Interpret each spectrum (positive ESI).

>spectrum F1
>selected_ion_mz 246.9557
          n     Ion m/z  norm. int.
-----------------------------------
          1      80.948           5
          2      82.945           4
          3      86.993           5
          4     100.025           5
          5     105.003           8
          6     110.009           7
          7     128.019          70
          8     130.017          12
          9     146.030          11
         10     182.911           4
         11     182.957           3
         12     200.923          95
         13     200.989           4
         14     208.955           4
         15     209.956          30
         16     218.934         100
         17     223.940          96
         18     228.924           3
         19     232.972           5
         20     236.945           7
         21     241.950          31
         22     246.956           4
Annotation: Likely inorganic or metal-containing ion. (p = 0.80). Retention 0.8 min.

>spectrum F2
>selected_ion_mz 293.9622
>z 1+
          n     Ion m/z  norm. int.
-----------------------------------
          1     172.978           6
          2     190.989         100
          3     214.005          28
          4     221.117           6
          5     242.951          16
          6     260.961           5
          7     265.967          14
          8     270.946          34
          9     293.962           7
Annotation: Likely inorganic or metal-containing ion. (p = 0.80). Retention 0.8 min.

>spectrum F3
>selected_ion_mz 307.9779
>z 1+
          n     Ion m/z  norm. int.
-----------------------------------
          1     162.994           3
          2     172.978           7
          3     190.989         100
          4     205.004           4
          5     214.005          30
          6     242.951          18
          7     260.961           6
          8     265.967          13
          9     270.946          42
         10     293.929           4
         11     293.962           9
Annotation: Likely inorganic or metal-containing ion. (p = 0.65). Retention 0.8 min.

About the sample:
Source given for the study: environmental samples
MS platform: Q Exactive
This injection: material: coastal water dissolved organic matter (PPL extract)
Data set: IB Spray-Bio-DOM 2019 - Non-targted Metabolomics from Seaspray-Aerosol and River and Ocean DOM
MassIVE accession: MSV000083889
